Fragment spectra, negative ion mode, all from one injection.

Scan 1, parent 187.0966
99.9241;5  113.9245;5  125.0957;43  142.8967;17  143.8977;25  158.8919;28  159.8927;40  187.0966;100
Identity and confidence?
Likely inorganic or metal-containing ion. A better scan would help confirm this. RT 19.0 min. Collision energy 21.5.

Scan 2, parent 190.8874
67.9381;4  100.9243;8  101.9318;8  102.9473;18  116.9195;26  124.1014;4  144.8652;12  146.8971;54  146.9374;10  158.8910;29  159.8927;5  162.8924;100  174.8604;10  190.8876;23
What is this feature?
Likely inorganic or metal-containing ion. The spectrum may be mixed. RT 19.0 min. Collision energy 21.5.

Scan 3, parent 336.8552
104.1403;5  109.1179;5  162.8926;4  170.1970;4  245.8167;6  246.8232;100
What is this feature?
Likely inorganic or metal-containing ion. A better scan would help confirm this. RT 19.0 min. Collision energy 21.5.

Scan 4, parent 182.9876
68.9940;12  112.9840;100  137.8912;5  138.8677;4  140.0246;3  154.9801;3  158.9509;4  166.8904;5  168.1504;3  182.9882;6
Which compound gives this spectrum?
Likely inorganic or metal-containing ion. RT 19.0 min. Collision energy 21.5.

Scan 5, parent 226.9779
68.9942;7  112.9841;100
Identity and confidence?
Likely inorganic or metal-containing ion. A better scan would help confirm this. RT 19.0 min. Collision energy 21.5.

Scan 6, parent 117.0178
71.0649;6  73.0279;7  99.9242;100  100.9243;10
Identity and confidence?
Likely inorganic or metal-containing ion. A better scan would help confirm this. The spectrum may be mixed. RT 19.0 min. Collision energy 21.5.

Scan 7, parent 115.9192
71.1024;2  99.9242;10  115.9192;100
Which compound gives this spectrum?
Likely inorganic or metal-containing ion. A better scan would help confirm this. RT 19.1 min. Collision energy 21.5.

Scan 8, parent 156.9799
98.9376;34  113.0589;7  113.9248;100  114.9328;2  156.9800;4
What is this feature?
Likely inorganic or metal-containing ion. RT 19.1 min. Collision energy 21.5.

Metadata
Organism or sample type: Solanum lycopersicum
Acquired on: Thermo Q Exactive Plus Orbitrap
Sample metadata: material: roots; extract: isopropanol/chloroform/methanol lipid extraction; treatment: hypoxia (48 h waterlogging); method: C30 reversed phase, negative mode; strain: Moneymaker; chromatography: Reversed phase; Thermo Accucore C30 (150 x 2.1mm,2.6um)
Project: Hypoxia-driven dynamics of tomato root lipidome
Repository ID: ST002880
